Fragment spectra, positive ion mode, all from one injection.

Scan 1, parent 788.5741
strong (>30%): 269.248 [C17H33O2+] 89.060 [C4H9O2+] 133.086
medium (5-30%): 87.044 [C4H7O2+] 57.070 [C4H9+] 73.029 [C3H5O2+] 270.251 177.112 71.086 [C5H11+] 73.065 [C4H9O+] 117.091 [C6H13O2+] 81.070 [C6H9+]
weak (<5%): 85.101 [C6H13+] 67.055 [C5H7+]
What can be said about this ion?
Tentative composition C39H82NO14+. Confidence 0.51. Retention time: 7.7 min.
Candidates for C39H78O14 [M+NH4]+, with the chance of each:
  CCCCCCCCCCCCCCC(=O)OCCOCCOCCOCCOCCOCCOCCOCCOCCOCCOCCOCCO (0.47)
  not listed (0.53)

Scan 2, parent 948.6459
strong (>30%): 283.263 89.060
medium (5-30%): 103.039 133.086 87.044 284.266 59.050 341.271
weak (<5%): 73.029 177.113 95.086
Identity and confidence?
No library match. Formula: undetermined. Fragments with one fitting formula: 103.039 C4H7O3+, 89.060 C4H9O2+, 87.044 C4H7O2+, 59.050 C3H7O+. Commonly read as 89.060 (polyethylene glycol unit), though other structures fit. Retention time: 8.0 min.

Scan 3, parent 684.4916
strong (>30%): 171.138 [C10H19O2+] 89.060 [C4H9O2+]
medium (5-30%): 133.086 73.029 [C3H5O2+] 199.169 [C12H23O2+] 57.070 [C4H9+] 143.107 [C8H15O2+] 87.044 [C4H7O2+] 80.055 102.068
weak (<5%): 172.142 71.086 [C5H11+] 177.112 73.065
What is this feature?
Tentatively CCCCCCCC(=O)OCCOCCOCCOCCOCCOCCOCCOCCOCCOC(=O)CCCCCCC or a related isomer (C34H66O12, [M+NH4]+). Likely class: Fatty Acyls. Confidence 0.52. Retention time: 7.8 min.
Candidates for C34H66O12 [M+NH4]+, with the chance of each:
  CCCCCCCC(=O)OCCOCCOCCOCCOCCOCCOCCOCCOCCOC(=O)CCCCCCC (0.43)
  CCCCCCCCCC(=O)OCCOCCOCCOCCOCCOCCOCCOCCOCCOC(=O)CCCCC (0.36)
  CCCCCCCC(=O)OCCOCCOCCOCCOCCOCCOCCOCCOCCOC(=O)C(CC)CCCC (0.03)
  not listed (0.18)

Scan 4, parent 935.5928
strong (>30%): 89.060 [C4H9O2+] 133.086 87.044 [C4H7O2+]
medium (5-30%): 71.086 [C5H11+] 73.029 [C3H5O2+] 57.070 [C4H9+] 91.054 [C7H7+] 73.065 [C4H9O+] 85.101 [C6H13+] 117.091 [C6H13O2+]
weak (<5%): 81.070 [C6H9+] 748.451 83.028 124.037
Which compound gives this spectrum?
Tentative composition C46H88NaO17+. This ion alone may not settle the call. Confidence 0.70. Retention time: 7.6 min.

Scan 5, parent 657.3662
strong (>30%): 657.368 [C28H58NaO15+ precursor]
medium (5-30%): 89.060 [C4H9O2+ (*CCOCCO)] 133.086 87.044 [C4H7O2+] 59.050 [C3H7O+]
weak (<5%): 85.101 [C6H13+] 117.091 [C6H13O2+] 57.070 [C4H9+] 71.086 [C5H11+] 227.201 [C14H27O2+] 95.085 [C7H11+] 177.113 283.263 [C18H35O2+] 81.070 [C6H9+]
What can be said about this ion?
Likely HO-PEG14-OH, OCCOCCOCCOCCOCCOCCOCCOCCOCCOCCOCCOCCOCCOCCO (C28H58O15, [M+Na]+). This ion alone may not settle the call. Confidence 0.77. Retention time: 8.0 min.

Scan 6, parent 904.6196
strong (>30%): 283.263 [C18H35O2+]
medium (5-30%): 89.060 [C4H9O2+] 103.039 [C4H7O3+] 133.086 87.044 [C4H7O2+] 284.266 341.269 [C20H37O4+]
weak (<5%): 177.113 131.070 73.029
Best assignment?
Likely formula C44H86O17 ([M+NH4]+, ion C44H90NO17+). Confidence 0.89. Retention time: 8.1 min.
Candidates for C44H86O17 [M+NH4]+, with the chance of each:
  CCCCCCCCCCCCCCCC(=O)OCCOCCOCCOCCOCCOCCOCCOCCOCCOCCOCCOCCOCCOCC(=O)O (in silico) (0.19)
  not listed (0.81)

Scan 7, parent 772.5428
strong (>30%): 171.138 [C10H19O2+]
medium (5-30%): 143.107 [C8H15O2+] 199.169 [C12H23O2+] 89.060 [C4H9O2+] 57.070 [C4H9+] 133.086 73.029 [C3H5O2+]
weak (<5%): 172.142 87.044 71.086 102.068 73.065
What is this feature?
Tentatively CCCCCCCC(=O)OCCOCCOCCOCCOCCOCCOCCOCCOCCOCCOCCOC(=O)CCCCCCC or a related isomer (C38H74O14, [M+NH4]+). Confidence 0.52. Retention time: 7.7 min.
Candidates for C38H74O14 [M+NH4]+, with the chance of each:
  CCCCCCCC(=O)OCCOCCOCCOCCOCCOCCOCCOCCOCCOCCOCCOC(=O)CCCCCCC (0.28)
  CCCCCCCCCC(=O)OCCOCCOCCOCCOCCOCCOCCOCCOCCOCCOCCOC(=O)CCCCC (0.24)
  CCCCCCCC(=O)OCCOCCOCCOCCOCCOCCOCCOCCOCCOCCOCCOC(=O)C(CC)CCCC (0.14)
  CCCCC(CC)C(=O)OCCOCCOCCOCCOCCOCCOCCOCCOCCOCCOCCOC(=O)C(CC)CCCC (0.05)
  not listed (0.29)

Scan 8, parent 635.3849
strong (>30%): 89.060 [C4H9O2+] 133.086
medium (5-30%): 87.044 [C4H7O2+] 177.112
weak (<5%): 131.070 447.346 73.065 107.070 90.063
What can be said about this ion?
[M+H]+ of C28H58O15; probably HO-PEG14-OH, OCCOCCOCCOCCOCCOCCOCCOCCOCCOCCOCCOCCOCCOCCO or a near isomer. Likely class: Organooxygen compounds. Confidence 0.81. Retention time: 8.0 min.
Candidates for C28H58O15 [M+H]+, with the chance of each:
  HO-PEG14-OH, OCCOCCOCCOCCOCCOCCOCCOCCOCCOCCOCCOCCOCCOCCO (0.42)
  not listed (0.58)

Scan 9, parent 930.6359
strong (>30%): 227.201 [C14H27O2+] 229.144 [C12H21O4+]
medium (5-30%): 89.060 [C4H9O2+] 185.117 [C10H17O3+] 133.086 87.044 [C4H7O2+] 95.086 [C7H11+]
weak (<5%): 73.029 [C3H5O2+] 228.204 69.070 [C5H9+] 93.070 57.070 273.169 81.070
What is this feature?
Likely formula C46H88O17 ([M+NH4]+, ion C46H92NO17+). Confidence 0.71. Retention time: 7.6 min.
Candidates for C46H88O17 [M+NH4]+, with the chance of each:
  CCCCCCCCCCCC(=O)OCCOCCOCCOCCOCCOCCOCCOCCOCCOCCOCCOCCOC(=O)CCCCCCCCC(=O)O (in silico) (0.21)
  not listed (0.79)

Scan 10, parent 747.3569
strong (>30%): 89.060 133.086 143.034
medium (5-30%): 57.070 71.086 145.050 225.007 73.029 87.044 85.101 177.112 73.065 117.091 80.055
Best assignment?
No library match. Formula: undetermined. Fragments with one fitting formula: 145.050 C6H9O4+, 143.034 C6H7O4+, 117.091 C6H13O2+, 89.060 C4H9O2+, 87.044 C4H7O2+, 85.101 C6H13+, 73.065 C4H9O+, 73.029 C3H5O2+, 71.086 C5H11+, 57.070 C4H9+. Commonly read as 89.060 (polyethylene glycol unit), though other structures fit. Retention time: 7.7 min.

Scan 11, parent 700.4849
strong (>30%): 199.133 [C11H19O3+] 89.060 [C4H9O2+] 215.128 [C11H19O4+] 133.086
medium (5-30%): 87.044 [C4H7O2+] 255.232 [C16H31O2+] 73.029 [C3H5O2+] 67.055 [C5H7+] 57.070 [C4H9+] 109.101 [C8H13+] 177.112 97.101 [C7H13+] 71.086 [C5H11+] 127.076 [C7H11O2+]
What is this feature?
Likely formula C34H66O13 ([M+NH4]+, ion C34H70NO13+). Confidence 0.79. Retention time: 7.6 min.

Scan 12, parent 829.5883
strong (>30%): 283.263 [C18H35O2+]
medium (5-30%): 89.060 [C4H9O2+] 133.086 284.266
weak (<5%): 87.044 177.113
What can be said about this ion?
Tentatively CCCCCCCCCCCCCCCC(=O)OCCOCCOCCOCCOCCOCCOCCOCCOCCOCCOCCOCCOCCO or a related isomer (C42H84O15, [M+H]+). Confidence 0.66. Retention time: 8.1 min.
Candidates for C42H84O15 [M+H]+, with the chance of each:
  CCCCCCCCCCCCCCCC(=O)OCCOCCOCCOCCOCCOCCOCCOCCOCCOCCOCCOCCOCCO (0.66)
  not listed (0.34)

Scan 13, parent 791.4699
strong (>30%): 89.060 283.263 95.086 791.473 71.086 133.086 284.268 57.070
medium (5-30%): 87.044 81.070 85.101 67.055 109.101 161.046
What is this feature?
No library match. Formula: undetermined. Fragments with one fitting formula: 109.101 C8H13+, 95.086 C7H11+, 89.060 C4H9O2+, 87.044 C4H7O2+, 85.101 C6H13+, 81.070 C6H9+, 71.086 C5H11+, 67.055 C5H7+, 57.070 C4H9+. Commonly read as 89.060 (polyethylene glycol unit), though other structures fit. Retention time: 8.1 min.

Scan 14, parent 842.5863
strong (>30%): 227.201 [C14H27O2+] 229.144 [C12H21O4+]
medium (5-30%): 89.060 [C4H9O2+] 185.117 [C10H17O3+] 133.086 87.044 [C4H7O2+] 95.085 [C7H11+] 228.204
weak (<5%): 81.070 [C6H9+] 57.070 [C4H9+] 177.112 73.029 171.138 117.091
Best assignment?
Likely formula C42H80O15 ([M+NH4]+, ion C42H84NO15+). Confidence 0.78. Retention time: 7.7 min.
Candidates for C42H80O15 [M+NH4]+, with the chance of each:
  CCCCCCCCCCCC(=O)OCCOCCOCCOCCOCCOCCOCCOCCOCCOCCOC(=O)CCCCCCCCC(=O)O (in silico) (0.18)
  not listed (0.82)

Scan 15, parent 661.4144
strong (>30%): 89.060 [C4H9O2+] 519.279 [C23H44NaO11+] 133.086 503.283 [C23H44NaO10+]
medium (5-30%): 87.044 [C4H7O2+] 73.029 [C3H5O2+] 57.070 [C4H9+] 71.086 [C5H11+] 143.034 [C6H7O4+] 85.101 [C6H13+] 177.112 73.065 [C4H9O+] 145.050 [C6H9O4+] 199.094 [C8H16NaO4+]
What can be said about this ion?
Tentative composition C32H62NaO12+. This ion alone may not settle the call. Confidence 0.72. Retention time: 7.6 min.

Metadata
Instrument: Q Exactive
Method: C18 RP-UHPLC Q Exactive positive
Run type: blank
Dataset: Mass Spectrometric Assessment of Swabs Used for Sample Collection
Tags: Swab, metabolomics, GNPS, feces
MassIVE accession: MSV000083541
